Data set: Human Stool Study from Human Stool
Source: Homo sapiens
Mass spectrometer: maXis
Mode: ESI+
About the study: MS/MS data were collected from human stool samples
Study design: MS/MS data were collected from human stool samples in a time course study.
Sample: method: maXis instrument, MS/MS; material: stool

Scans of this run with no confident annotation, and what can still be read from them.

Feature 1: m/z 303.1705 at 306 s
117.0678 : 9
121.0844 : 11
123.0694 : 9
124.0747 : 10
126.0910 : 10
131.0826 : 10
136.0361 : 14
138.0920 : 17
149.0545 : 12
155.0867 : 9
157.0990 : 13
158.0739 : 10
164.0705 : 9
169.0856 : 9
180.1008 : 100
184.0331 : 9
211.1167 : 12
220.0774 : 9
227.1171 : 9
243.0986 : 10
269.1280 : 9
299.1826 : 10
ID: Ion formula probably C17H23N2O3+. A better scan would help confirm this.

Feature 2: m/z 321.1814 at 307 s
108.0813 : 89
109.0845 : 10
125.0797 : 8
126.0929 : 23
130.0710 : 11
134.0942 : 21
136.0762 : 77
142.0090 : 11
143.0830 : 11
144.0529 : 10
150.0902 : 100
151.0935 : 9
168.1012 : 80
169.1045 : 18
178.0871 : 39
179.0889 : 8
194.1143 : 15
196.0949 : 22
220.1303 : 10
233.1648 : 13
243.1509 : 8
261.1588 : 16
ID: Ion C17H25N2O4+, likely [M+H]+ of C17H24N2O4; structure open.
Peaks: m/z 108.0813 C7H10N+; m/z 126.0929 C7H12NO+ loss of C10H13NO3; m/z 136.0762 C8H10NO+ loss of C9H15NO3; m/z 143.0830 C6H11N2O2+ loss of C11H14O2; m/z 178.0871 C10H12NO2+ loss of C7H13NO2; m/z 233.1648 C14H21N2O+ loss of C3H4O3; m/z 243.1509 C15H19N2O+ loss of C2H6O3

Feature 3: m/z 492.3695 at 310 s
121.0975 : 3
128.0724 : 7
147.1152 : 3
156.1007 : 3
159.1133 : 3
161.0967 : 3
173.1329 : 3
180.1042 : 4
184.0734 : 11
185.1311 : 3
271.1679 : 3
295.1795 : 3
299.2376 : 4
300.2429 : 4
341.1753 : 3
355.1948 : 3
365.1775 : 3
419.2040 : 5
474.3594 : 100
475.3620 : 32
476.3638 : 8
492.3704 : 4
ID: Ion C29H50NO5+, likely [M+H]+ of C29H49NO5; structure open. Class: Steroids and steroid derivatives. A better scan would help confirm this.
Peaks: m/z 128.0724 C6H10NO2+; m/z 184.0734 C9H12O4+•; m/z 299.2376 C21H31O+ loss of C8H19NO4; m/z 474.3594 C29H48NO4+ loss of H2O; m/z 492.3704 precursor

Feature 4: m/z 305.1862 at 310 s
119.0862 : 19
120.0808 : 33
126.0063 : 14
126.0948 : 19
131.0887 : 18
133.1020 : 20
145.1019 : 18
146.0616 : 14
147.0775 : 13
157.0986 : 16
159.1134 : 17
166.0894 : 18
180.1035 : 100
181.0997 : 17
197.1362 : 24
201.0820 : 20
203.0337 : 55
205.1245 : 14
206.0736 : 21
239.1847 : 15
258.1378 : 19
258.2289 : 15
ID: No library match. No formula scored well. Fragments with one fitting formula: 145.1019 C11H13+, 133.1020 C10H13+, 120.0808 C8H10N+, 119.0862 C9H11+.

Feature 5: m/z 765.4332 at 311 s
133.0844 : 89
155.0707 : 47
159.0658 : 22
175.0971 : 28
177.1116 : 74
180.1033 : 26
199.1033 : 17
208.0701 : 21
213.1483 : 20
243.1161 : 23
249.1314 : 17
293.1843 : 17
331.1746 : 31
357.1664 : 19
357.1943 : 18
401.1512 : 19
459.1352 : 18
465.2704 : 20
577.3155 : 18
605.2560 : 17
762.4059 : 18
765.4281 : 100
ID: Ion formula probably C37H65O16+. A better scan would help confirm this.

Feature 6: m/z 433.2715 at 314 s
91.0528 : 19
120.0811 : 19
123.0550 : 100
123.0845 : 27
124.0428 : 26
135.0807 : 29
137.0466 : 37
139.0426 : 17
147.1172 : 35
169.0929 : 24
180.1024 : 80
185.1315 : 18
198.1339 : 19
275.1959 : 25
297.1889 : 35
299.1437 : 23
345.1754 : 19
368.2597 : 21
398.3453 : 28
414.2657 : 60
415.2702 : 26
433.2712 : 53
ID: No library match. No formula scored well. Fragments with one fitting formula: 147.1172 C11H15+, 120.0811 C8H10N+.

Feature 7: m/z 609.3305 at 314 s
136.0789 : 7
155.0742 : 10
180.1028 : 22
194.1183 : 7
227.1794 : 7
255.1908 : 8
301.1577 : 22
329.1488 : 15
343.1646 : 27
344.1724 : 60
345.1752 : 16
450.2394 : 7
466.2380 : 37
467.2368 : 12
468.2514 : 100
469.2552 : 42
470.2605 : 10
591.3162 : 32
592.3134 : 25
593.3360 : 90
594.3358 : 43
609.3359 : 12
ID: Ion C33H45N4O7+, likely [M+H]+ of C33H44N4O7; structure open. Class: Tetrapyrroles and derivatives.
Chance of each structure for C33H44N4O7 [M+H]+: 15% C=CC1=C(C)C(Cc2[nH]c(Cc3[nH]c(CC4NC(=O)C(C)C4CCO)c(C)c3CCC(=O)O)c(CCC(=O)O)c2C)NC1=O; 3% C=CC1=C(C)C(C(O)C2NC(=Cc3[nH]c(CC4NC(=O)C(C)C4CC)c(C)c3CCC(=O)O)C(CCC(=O)O)=C2C)NC1=O (in silico); 82% other
Peaks: m/z 180.1028 C10H14NO2+; m/z 194.1183 C11H16NO2+; m/z 227.1794 C17H23+; m/z 301.1577 C17H21N2O3+; m/z 344.1724 C16H26NO7+; m/z 450.2394 C26H32N3O4+ loss of C7H13NO3; m/z 467.2368 C30H31N2O3+ loss of C3H14N2O4; m/z 468.2514 C26H34N3O5+ loss of C7H11NO2; m/z 609.3359 precursor

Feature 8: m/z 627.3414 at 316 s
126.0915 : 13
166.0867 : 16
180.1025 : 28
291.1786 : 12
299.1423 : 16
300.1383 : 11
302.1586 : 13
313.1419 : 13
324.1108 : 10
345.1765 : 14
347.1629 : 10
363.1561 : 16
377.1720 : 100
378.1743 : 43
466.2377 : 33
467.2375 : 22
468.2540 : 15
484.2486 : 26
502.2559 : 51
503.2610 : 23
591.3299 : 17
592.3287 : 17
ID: Ion C33H47N4O8+, likely [M+H]+ of C33H46N4O8; structure open. Class: Tetrapyrroles and derivatives. A better scan would help confirm this.
Peaks: m/z 126.0915 C7H12NO+; m/z 166.0867 C9H12NO2+; m/z 180.1025 C10H14NO2+; m/z 299.1423 C17H19N2O3+; m/z 302.1586 C9H24N3O8+; m/z 313.1419 C14H21N2O6+; m/z 324.1108 C15H18NO7+; m/z 345.1765 C14H25N4O6+; m/z 347.1629 C18H23N2O5+; m/z 363.1561 C18H23N2O6+; m/z 377.1720 C19H25N2O6+; m/z 467.2375 C30H31N2O3+ loss of C3H16N2O5; m/z 502.2559 C26H36N3O7+ loss of C7H11NO; m/z 592.3287 C33H44N4O6+•
